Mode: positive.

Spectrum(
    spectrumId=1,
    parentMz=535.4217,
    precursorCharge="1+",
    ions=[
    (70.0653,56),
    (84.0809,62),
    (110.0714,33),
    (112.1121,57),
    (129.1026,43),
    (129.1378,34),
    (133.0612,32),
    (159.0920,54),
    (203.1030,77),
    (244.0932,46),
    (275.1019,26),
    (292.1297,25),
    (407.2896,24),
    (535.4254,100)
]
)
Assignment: Ranked ion formulas (unconfirmed): C30H55N4O4+, score 0.88. Top candidate: [M+H]+ of C30H54N4O4. Assuming C30H55N4O4+: assigned ions: 407.2896 C23H39N2O4+, 292.1297 C14H18N3O4+, 275.1019 C14H15N2O4+, 203.1030 C8H15N2O4+, 159.0920 C10H11N2+, 133.0612 C4H9N2O3+, 129.1378 C7H17N2+, 129.1026 C6H13N2O+, 112.1121 C7H14N+, 110.0714 C5H8N3+, 84.0809 C5H10N+, 70.0653 C4H8N+. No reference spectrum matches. The spectrum may be mixed. Elutes at 4.8 min. Energy setting: 32.

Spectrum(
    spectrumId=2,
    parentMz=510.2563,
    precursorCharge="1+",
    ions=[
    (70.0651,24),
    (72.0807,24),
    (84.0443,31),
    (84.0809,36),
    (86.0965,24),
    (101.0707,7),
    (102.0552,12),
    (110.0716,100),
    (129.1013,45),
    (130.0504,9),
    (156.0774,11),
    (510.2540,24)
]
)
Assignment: Fragments with one fitting formula: 130.0504 C5H8NO3+, 110.0716 C5H8N3+, 102.0552 C4H8NO2+, 101.0707 C4H9N2O+, 86.0965 C5H12N+, 84.0809 C5H10N+, 84.0443 C4H6NO+, 72.0807 C4H10N+, 70.0651 C4H8N+. Commonly read as 110.0716 (histidine immonium), 86.0965 (leucine or isoleucine immonium), 84.0809 (lysine or pipecolate immonium), though other structures fit. No formula scored well. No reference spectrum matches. The spectrum may be mixed. Elutes at 4.8 min. Energy setting: 32.

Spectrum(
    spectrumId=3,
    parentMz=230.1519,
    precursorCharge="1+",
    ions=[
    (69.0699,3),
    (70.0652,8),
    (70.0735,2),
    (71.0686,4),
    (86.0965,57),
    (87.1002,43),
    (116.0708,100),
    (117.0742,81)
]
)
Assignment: Fragments with one fitting formula: 116.0708 C5H10NO2+, 86.0965 C5H12N+, 70.0652 C4H8N+. Commonly read as 86.0965 (leucine or isoleucine immonium), though other structures fit. No formula scored well. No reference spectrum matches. The spectrum may be mixed. Elutes at 4.8 min. Energy setting: 32.

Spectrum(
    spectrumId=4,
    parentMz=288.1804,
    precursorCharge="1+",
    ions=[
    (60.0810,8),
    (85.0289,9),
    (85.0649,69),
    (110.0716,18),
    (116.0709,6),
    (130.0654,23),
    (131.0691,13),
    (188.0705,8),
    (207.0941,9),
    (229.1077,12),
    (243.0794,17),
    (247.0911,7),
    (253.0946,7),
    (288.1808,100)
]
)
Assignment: Ion formula probably C14H26NO5+. (p = 0.50). Elutes at 4.8 min. Energy setting: 32.
Chance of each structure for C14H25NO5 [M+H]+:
C[N+](C)(C)CC(CC(=O)[O-])OC(=O)CC1CCCCO1 (in silico): 0.09
not listed: 0.91
Fragment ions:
m/z 288.1808 precursor
m/z 229.1077 C11H17O5+ loss of C3H9N
m/z 130.0654 C9H8N+
m/z 116.0709 C5H10NO2+
m/z 85.0649 C5H9O+
m/z 85.0289 C4H5O2+
m/z 60.0810 C3H10N+

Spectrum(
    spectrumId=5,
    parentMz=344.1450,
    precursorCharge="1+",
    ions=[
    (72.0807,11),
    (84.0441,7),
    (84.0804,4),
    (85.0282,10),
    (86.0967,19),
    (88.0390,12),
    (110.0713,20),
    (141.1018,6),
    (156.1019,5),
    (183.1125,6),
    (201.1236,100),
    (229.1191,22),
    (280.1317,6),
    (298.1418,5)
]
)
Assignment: Ion C14H22N3O7+, likely [M+H-H2O]+ of C14H23N3O8; structure open. (p = 0.77). Elutes at 4.8 min. Energy setting: 32.
Chance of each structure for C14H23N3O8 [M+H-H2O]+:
Asp-Leu-Asp, CC(C)CC(NC(=O)C(N)CC(=O)O)C(=O)NC(CC(=O)O)C(=O)O: 0.19
not listed: 0.81
Fragment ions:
m/z 229.1191 C10H17N2O4+
m/z 201.1236 C9H17N2O3+
m/z 183.1125 C9H15N2O2+
m/z 156.1019 C8H14NO2+
m/z 141.1018 C7H13N2O+
m/z 110.0713 C5H8N3+
m/z 88.0390 C3H6NO2+
m/z 86.0967 C5H12N+
m/z 85.0282 C4H5O2+
m/z 84.0804 C5H10N+
m/z 84.0441 C4H6NO+
m/z 72.0807 C4H10N+

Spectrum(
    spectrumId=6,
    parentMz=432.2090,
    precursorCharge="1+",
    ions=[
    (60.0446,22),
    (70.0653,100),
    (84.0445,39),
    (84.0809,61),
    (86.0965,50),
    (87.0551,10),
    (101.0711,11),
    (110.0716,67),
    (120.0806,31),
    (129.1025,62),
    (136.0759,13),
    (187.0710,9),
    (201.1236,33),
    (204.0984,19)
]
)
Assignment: Ion C17H30N5O8+, likely [M+H]+ of C17H29N5O8; structure open. A better scan would help confirm this. (p = 0.93) The spectrum may be mixed. Elutes at 4.8 min. Energy setting: 32.
Fragment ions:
m/z 204.0984 C7H14N3O4+
m/z 201.1236 C9H17N2O3+
m/z 187.0710 C7H11N2O4+
m/z 136.0759 C8H10NO+
m/z 129.1025 C6H13N2O+
m/z 120.0806 C8H10N+
m/z 110.0716 C5H8N3+
m/z 101.0711 C4H9N2O+
m/z 87.0551 C3H7N2O+
m/z 86.0965 C5H12N+
m/z 84.0809 C5H10N+
m/z 84.0445 C4H6NO+
m/z 70.0653 C4H8N+
m/z 60.0446 C2H6NO+

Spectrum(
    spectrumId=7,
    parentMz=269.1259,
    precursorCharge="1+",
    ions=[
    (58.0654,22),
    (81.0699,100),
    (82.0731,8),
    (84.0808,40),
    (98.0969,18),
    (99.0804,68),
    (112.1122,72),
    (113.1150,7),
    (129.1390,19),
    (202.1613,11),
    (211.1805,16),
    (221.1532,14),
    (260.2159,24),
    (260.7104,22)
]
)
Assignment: [M+Na]+ of C14H18N2O2, probably Hypaphorine, C[N+](C)(C)C(Cc1c[nH]c2ccccc12)C(=O)O. A better scan would help confirm this. (p = 0.76) The spectrum may be mixed. Elutes at 4.9 min. Energy setting: 32.
Chance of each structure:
Hypaphorine, C[N+](C)(C)C(Cc1c[nH]c2ccccc12)C(=O)O as [M+Na]+: 0.76
3-(1H-indol-3-yl)-2-(propylamino)propanoic acid, CCCNC(Cc1c[nH]c2ccccc12)C(=O)O as [M+Na]+: 0.05
not listed: 0.19
Fragment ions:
m/z 112.1122 C7H14N+
m/z 99.0804 C6H11O+
m/z 98.0969 C6H12N+
m/z 84.0808 C5H10N+
m/z 81.0699 C6H9+
m/z 58.0654 C3H8N+

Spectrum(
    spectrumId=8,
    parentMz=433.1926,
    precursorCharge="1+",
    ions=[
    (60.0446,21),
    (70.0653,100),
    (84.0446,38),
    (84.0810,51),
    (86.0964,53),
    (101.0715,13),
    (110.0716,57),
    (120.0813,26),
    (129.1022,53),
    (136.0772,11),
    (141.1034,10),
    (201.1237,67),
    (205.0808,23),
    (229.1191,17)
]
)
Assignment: Ion C17H29N4O9+, likely [M+H]+ of C17H28N4O9; structure open. A better scan would help confirm this. (p = 0.92) The spectrum may be mixed. Elutes at 4.9 min. Energy setting: 32.
Fragment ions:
m/z 229.1191 C10H17N2O4+
m/z 201.1237 C9H17N2O3+
m/z 129.1022 C6H13N2O+
m/z 120.0813 C8H10N+
m/z 110.0716 C5H8N3+
m/z 101.0715 C4H9N2O+
m/z 86.0964 C5H12N+
m/z 84.0810 C5H10N+
m/z 84.0446 C4H6NO+
m/z 70.0653 C4H8N+
m/z 60.0446 C2H6NO+

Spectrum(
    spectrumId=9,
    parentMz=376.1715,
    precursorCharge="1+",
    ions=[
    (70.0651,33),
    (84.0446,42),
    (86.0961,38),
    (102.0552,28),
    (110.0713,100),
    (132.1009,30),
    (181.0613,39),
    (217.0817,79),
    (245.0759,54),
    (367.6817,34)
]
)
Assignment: Ion formula probably C15H26N3O8+. (p = 0.89). Elutes at 4.9 min. Energy setting: 32.
Chance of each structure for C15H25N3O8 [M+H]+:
Glu-Asp-Leu, CC(C)CC(NC(=O)C(CC(=O)O)NC(=O)C(N)CCC(=O)O)C(=O)O: 0.20
Glu-Asp-Ile, CCC(C)C(NC(=O)C(CC(=O)O)NC(=O)C(N)CCC(=O)O)C(=O)O: 0.14
Asp-Glu-Ile, CCC(C)C(NC(=O)C(CCC(=O)O)NC(=O)C(N)CC(=O)O)C(=O)O: 0.09
Asp-Glu-Leu, CC(C)CC(NC(=O)C(CCC(=O)O)NC(=O)C(N)CC(=O)O)C(=O)O: 0.08
not listed: 0.49
Fragment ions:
m/z 217.0817 C8H13N2O5+
m/z 181.0613 C8H9N2O3+
m/z 110.0713 C5H8N3+
m/z 102.0552 C4H8NO2+
m/z 86.0961 C5H12N+
m/z 84.0446 C4H6NO+
m/z 70.0651 C4H8N+

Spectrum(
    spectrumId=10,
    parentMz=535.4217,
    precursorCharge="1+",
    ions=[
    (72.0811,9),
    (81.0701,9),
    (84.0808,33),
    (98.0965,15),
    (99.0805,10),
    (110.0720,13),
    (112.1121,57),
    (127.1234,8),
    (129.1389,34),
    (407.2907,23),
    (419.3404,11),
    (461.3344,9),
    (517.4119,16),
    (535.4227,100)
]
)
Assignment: Ion formula probably C30H55N4O4+. (p = 0.81). Elutes at 4.9 min. Energy setting: 32.
Fragment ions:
m/z 535.4227 precursor
m/z 517.4119 C30H53N4O3+ loss of H2O
m/z 419.3404 C26H45NO3+•
m/z 407.2907 C23H39N2O4+
m/z 129.1389 C7H17N2+
m/z 127.1234 C7H15N2+
m/z 112.1121 C7H14N+
m/z 110.0720 C5H8N3+
m/z 99.0805 C6H11O+
m/z 98.0965 C6H12N+
m/z 84.0808 C5H10N+
m/z 81.0701 C6H9+
m/z 72.0811 C4H10N+

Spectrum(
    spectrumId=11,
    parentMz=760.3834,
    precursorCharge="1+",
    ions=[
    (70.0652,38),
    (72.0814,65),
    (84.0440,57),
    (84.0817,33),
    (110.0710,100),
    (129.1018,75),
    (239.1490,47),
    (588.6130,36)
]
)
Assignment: Ion C31H54N9O13+, likely [M+H]+ of C31H53N9O13; structure open. A better scan would help confirm this. (p = 0.88). Elutes at 4.9 min. Energy setting: 32.
Fragment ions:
m/z 239.1490 C10H23O6+
m/z 129.1018 C6H13N2O+
m/z 110.0710 C5H8N3+
m/z 84.0817 C5H10N+
m/z 84.0440 C4H6NO+
m/z 72.0814 C4H10N+
m/z 70.0652 C4H8N+

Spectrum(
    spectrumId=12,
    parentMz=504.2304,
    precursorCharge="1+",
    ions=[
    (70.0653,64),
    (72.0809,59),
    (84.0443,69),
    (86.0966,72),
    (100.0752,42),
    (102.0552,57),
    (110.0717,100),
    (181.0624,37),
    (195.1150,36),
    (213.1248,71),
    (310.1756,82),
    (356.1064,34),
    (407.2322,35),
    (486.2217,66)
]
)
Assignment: Fragments with one fitting formula: 110.0717 C5H8N3+, 102.0552 C4H8NO2+, 86.0966 C5H12N+, 84.0443 C4H6NO+, 72.0809 C4H10N+, 70.0653 C4H8N+. Commonly read as 110.0717 (histidine immonium), 86.0966 (leucine or isoleucine immonium), 84.0443 (glutamate or glutamine fragment), though other structures fit. No formula scored well. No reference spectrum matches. The spectrum may be mixed. Elutes at 4.9 min. Energy setting: 32.

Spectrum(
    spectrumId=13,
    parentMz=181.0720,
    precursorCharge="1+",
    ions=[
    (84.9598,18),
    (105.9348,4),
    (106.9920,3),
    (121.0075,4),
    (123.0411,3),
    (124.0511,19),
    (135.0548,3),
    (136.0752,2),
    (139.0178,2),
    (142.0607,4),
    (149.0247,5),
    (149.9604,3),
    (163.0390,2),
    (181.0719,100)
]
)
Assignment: [M+H]+ of C7H8N4O2, probably Theophylline, Cn1c(=O)c2[nH]cnc2n(C)c1=O. Elutes at 5.0 min. Energy setting: 32.

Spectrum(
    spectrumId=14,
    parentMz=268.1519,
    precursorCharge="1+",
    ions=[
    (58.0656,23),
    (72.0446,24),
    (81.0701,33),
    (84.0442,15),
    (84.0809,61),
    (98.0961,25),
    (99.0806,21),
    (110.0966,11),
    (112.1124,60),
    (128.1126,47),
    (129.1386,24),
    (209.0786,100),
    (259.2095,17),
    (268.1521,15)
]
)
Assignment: Ion C12H23NNaO4+, likely [M+Na]+ of C12H23NO4; structure open. A better scan would help confirm this. (p = 0.90) The spectrum may be mixed. Elutes at 5.0 min. Energy setting: 32.
Fragment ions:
m/z 268.1521 precursor
m/z 209.0786 C9H14NaO4+ loss of C3H9N
m/z 112.1124 C7H14N+
m/z 110.0966 C7H12N+
m/z 99.0806 C6H11O+
m/z 98.0961 C6H12N+
m/z 84.0809 C5H10N+
m/z 84.0442 C4H6NO+
m/z 81.0701 C6H9+
m/z 72.0446 C3H6NO+
m/z 58.0656 C3H8N+

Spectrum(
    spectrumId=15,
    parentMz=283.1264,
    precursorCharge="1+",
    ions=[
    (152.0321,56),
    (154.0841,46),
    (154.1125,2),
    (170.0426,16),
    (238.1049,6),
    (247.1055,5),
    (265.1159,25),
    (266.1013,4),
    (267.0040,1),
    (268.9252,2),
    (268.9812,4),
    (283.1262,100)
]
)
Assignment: Tentatively gamma-Glutamylleucine, CC(C)CC(NC(=O)CCC(N)C(=O)O)C(=O)O or a related isomer (C11H20N2O5, [M+Na]+). (p = 0.54). Elutes at 5.0 min. Energy setting: 32.
Chance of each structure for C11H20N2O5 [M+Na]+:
gamma-Glutamylleucine, CC(C)CC(NC(=O)CCC(N)C(=O)O)C(=O)O: 0.15
gamma-Glu-Ile, CCC(C)C(NC(=O)CCC(N)C(=O)O)C(=O)O: 0.05
not listed: 0.80
Fragment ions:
m/z 283.1262 precursor
m/z 265.1159 C11H18N2NaO4+ loss of H2O
m/z 238.1049 C10H17NNaO4+ loss of CH3NO
m/z 170.0426 C5H9NNaO4+
m/z 154.0841 C6H13NNaO2+
m/z 152.0321 C5H7NNaO3+

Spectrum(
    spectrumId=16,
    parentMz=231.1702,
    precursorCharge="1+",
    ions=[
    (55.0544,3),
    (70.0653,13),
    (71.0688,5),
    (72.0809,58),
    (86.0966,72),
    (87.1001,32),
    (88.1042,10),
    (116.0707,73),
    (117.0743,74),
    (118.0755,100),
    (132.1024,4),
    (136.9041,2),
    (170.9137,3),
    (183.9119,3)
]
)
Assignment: Fragments with one fitting formula: 116.0707 C5H10NO2+, 86.0966 C5H12N+, 72.0809 C4H10N+, 70.0653 C4H8N+. Commonly read as 86.0966 (leucine or isoleucine immonium), though other structures fit. No formula scored well. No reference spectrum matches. The spectrum may be mixed. Elutes at 5.0 min. Energy setting: 32.

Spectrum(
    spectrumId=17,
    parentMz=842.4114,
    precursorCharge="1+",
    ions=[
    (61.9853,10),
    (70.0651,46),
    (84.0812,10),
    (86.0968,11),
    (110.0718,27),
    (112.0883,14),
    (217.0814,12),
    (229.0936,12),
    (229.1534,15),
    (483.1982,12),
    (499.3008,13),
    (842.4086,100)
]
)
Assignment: Fragments with one fitting formula: 110.0718 C5H8N3+, 86.0968 C5H12N+, 84.0812 C5H10N+, 70.0651 C4H8N+. Commonly read as 110.0718 (histidine immonium), 86.0968 (leucine or isoleucine immonium), 84.0812 (lysine or pipecolate immonium), though other structures fit. No formula scored well. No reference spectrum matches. Elutes at 5.1 min. Energy setting: 32.

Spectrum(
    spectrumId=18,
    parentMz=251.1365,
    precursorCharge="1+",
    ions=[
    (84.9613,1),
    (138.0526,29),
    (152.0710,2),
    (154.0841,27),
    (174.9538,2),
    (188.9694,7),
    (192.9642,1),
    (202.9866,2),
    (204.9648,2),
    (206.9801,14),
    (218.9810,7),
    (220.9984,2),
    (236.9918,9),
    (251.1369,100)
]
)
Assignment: Ion C11H20N2NaO3+, likely [M+Na]+ of C11H20N2O3; structure open. Likely class: Carboxylic acids and derivatives. A better scan would help confirm this. (p = 0.91). Elutes at 5.1 min. Energy setting: 32.
Fragment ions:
m/z 251.1369 precursor
m/z 154.0841 C6H13NNaO2+ loss of C5H7NO
m/z 152.0710 C8H10NO2+ loss of C3H10NNaO
m/z 138.0526 C5H9NNaO2+

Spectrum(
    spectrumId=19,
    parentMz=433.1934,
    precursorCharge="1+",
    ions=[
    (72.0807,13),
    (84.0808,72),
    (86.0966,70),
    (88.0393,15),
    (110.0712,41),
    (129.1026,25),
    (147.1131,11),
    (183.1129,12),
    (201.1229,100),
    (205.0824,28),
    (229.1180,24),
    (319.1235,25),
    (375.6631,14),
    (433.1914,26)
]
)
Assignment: Ion C17H29N4O9+, likely [M+H]+ of C17H28N4O9; structure open. Likely class: Polypeptides. A better scan would help confirm this. (p = 0.90). Elutes at 5.2 min. Energy setting: 32.
Fragment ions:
m/z 433.1914 precursor
m/z 229.1180 C10H17N2O4+
m/z 205.0824 C7H13N2O5+
m/z 201.1229 C9H17N2O3+
m/z 183.1129 C9H15N2O2+
m/z 147.1131 C6H15N2O2+
m/z 129.1026 C6H13N2O+
m/z 110.0712 C5H8N3+
m/z 88.0393 C3H6NO2+
m/z 86.0966 C5H12N+
m/z 84.0808 C5H10N+
m/z 72.0807 C4H10N+

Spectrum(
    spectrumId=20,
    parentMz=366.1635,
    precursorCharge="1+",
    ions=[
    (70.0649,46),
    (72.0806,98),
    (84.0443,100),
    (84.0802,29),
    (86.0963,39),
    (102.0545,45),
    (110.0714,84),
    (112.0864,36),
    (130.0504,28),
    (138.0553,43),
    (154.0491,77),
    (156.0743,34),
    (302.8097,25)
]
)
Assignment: Fragments with one fitting formula: 138.0553 C7H8NO2+, 130.0504 C5H8NO3+, 112.0864 C5H10N3+, 110.0714 C5H8N3+, 86.0963 C5H12N+, 84.0443 C4H6NO+, 72.0806 C4H10N+, 70.0649 C4H8N+. Commonly read as 110.0714 (histidine immonium), 86.0963 (leucine or isoleucine immonium), 84.0443 (glutamate or glutamine fragment), though other structures fit. Ranked ion formulas (unconfirmed): C15H25N3NaO6+, score 0.17. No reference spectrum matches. Elutes at 5.3 min. Energy setting: 32.

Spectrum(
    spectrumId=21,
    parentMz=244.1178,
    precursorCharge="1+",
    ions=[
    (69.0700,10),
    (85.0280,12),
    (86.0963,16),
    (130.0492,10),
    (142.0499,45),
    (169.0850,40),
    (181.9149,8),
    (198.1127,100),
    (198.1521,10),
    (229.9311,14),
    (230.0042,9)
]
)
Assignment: Mass differences fit CH2O2 to 198.1127, C2H5NO2 to 169.0850. Fragments with one fitting formula: 142.0499 C6H8NO3+, 86.0963 C5H12N+, 85.0280 C4H5O2+, 69.0700 C5H9+. Commonly read as 86.0963 (leucine or isoleucine immonium), though other structures fit. No formula scored well. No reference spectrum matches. Elutes at 5.3 min. Energy setting: 32.

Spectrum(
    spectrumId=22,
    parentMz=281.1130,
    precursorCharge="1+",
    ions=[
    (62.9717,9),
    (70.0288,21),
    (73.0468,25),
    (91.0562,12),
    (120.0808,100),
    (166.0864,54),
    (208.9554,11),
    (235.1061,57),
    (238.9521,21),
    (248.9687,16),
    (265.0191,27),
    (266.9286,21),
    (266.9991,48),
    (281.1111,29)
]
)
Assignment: Composition C13H17N2O5+; not identified further. A better scan would help confirm this. Elutes at 5.3 min. Energy setting: 32.

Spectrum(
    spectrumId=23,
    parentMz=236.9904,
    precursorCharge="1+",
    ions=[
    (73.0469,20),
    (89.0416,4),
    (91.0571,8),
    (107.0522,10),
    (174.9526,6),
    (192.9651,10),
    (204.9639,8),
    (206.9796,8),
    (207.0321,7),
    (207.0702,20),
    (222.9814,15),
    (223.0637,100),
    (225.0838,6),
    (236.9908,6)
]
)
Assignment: Reads as siloxane background ion. (p = 0.95) The spectrum may be mixed. Elutes at 5.3 min. Energy setting: 32.

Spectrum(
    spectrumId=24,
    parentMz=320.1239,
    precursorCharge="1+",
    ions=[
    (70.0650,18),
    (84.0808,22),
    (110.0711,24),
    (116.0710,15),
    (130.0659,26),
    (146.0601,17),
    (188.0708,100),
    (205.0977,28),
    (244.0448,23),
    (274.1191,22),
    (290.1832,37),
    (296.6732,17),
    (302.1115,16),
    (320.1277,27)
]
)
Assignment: Tentatively aspartyltryptophan, NC(CC(=O)O)C(=O)NC(Cc1c[nH]c2ccccc12)C(=O)O or a related isomer (C15H17N3O5, [M+H]+). Likely class: Carboxylic acids and derivatives. (p = 0.52) The spectrum may be mixed. Elutes at 5.5 min. Energy setting: 32.
Chance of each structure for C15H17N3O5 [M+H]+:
aspartyltryptophan, NC(CC(=O)O)C(=O)NC(Cc1c[nH]c2ccccc12)C(=O)O: 0.41
not listed: 0.59
Fragment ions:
m/z 320.1277 precursor
m/z 274.1191 C14H16N3O3+ loss of CH2O2
m/z 205.0977 C11H13N2O2+
m/z 188.0708 C11H10NO2+
m/z 146.0601 C9H8NO+
m/z 130.0659 C9H8N+
m/z 116.0710 C5H10NO2+
m/z 110.0711 C5H8N3+
m/z 84.0808 C5H10N+
m/z 70.0650 C4H8N+

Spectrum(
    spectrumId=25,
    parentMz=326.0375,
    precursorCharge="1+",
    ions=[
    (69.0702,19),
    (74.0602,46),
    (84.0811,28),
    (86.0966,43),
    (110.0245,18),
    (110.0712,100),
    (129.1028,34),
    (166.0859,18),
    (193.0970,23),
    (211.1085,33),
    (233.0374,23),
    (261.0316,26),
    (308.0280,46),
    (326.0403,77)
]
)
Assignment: Mass differences fit H2O to 308.0280. Ranked ion formulas (unconfirmed): C11H12N5O3S2+, score 0.62. Top candidate: [M+H]+ of C11H11N5O3S2. Assuming C11H12N5O3S2+: main product ions: 308.0280 C11H10N5O2S2+, 166.0859 C9H12NO2+, 110.0712 C5H8N3+, 110.0245 C5H4NO2+, 74.0602 C3H8NO+, 69.0702 C5H9+. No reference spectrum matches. Elutes at 5.5 min. Energy setting: 32.

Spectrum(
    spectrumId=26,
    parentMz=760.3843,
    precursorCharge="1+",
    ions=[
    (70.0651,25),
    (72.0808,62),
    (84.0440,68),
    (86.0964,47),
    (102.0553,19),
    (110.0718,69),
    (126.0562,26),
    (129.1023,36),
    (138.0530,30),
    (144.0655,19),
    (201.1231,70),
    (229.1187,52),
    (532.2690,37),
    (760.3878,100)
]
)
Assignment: Ion C31H54N9O13+, likely [M+H]+ of C31H53N9O13; structure open. A better scan would help confirm this. (p = 0.89). Elutes at 5.6 min. Energy setting: 32.
Fragment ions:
m/z 760.3878 precursor
m/z 532.2690 C16H38N9O11+
m/z 229.1187 C10H17N2O4+
m/z 201.1231 C9H17N2O3+
m/z 144.0655 C6H10NO3+
m/z 129.1023 C6H13N2O+
m/z 110.0718 C5H8N3+
m/z 102.0553 C4H8NO2+
m/z 86.0964 C5H12N+
m/z 84.0440 C4H6NO+
m/z 72.0808 C4H10N+
m/z 70.0651 C4H8N+

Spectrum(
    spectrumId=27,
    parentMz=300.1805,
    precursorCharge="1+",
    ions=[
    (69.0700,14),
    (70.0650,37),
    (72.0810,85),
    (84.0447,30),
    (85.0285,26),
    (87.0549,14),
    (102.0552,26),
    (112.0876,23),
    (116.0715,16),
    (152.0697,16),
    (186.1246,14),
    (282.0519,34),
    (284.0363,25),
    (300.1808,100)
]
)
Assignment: Composition C15H26NO5+; not identified further. Likely class: Fatty Acyls. A better scan would help confirm this. (p = 0.98). Elutes at 5.6 min. Energy setting: 32.
Fragment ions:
m/z 300.1808 precursor
m/z 116.0715 C5H10NO2+
m/z 102.0552 C4H8NO2+
m/z 85.0285 C4H5O2+
m/z 84.0447 C4H6NO+
m/z 72.0810 C4H10N+
m/z 70.0650 C4H8N+
m/z 69.0700 C5H9+

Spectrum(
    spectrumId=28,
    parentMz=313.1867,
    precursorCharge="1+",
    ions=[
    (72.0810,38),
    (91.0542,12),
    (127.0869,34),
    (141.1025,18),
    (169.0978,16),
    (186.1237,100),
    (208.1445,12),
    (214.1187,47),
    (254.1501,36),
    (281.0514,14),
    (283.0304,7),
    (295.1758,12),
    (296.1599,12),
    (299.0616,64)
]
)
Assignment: Fragments with one fitting formula: 169.0978 C8H13N2O2+, 141.1025 C7H13N2O+, 127.0869 C6H11N2O+, 91.0542 C7H7+, 72.0810 C4H10N+. No formula scored well. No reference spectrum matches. The spectrum may be mixed. Elutes at 5.6 min. Energy setting: 32.

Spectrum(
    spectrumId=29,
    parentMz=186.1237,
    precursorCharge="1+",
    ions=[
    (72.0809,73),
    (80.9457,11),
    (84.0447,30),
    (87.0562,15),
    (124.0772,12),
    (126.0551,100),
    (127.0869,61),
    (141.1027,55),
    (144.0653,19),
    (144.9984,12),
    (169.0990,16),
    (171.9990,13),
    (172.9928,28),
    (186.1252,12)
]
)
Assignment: Ion formula probably C8H16N3O2+. A better scan would help confirm this. (p = 0.87). Elutes at 5.7 min. Energy setting: 32.
Chance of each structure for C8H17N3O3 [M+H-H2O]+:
2-amino-N-(2-hydroxy-2-methylpropyl)butanediamide, CC(C)(O)CNC(=O)C(N)CC(N)=O: 0.10
not listed: 0.90
Fragment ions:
m/z 186.1252 precursor
m/z 141.1027 C7H13N2O+ loss of CH3NO
m/z 127.0869 C6H11N2O+ loss of C2H5NO
m/z 126.0551 C6H8NO2+ loss of C2H8N2
m/z 87.0562 C3H7N2O+ loss of C5H9NO
m/z 84.0447 C4H6NO+
m/z 72.0809 C4H10N+

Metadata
Mass spectrometer: Thermo Q Exactive HF-X Orbitrap
This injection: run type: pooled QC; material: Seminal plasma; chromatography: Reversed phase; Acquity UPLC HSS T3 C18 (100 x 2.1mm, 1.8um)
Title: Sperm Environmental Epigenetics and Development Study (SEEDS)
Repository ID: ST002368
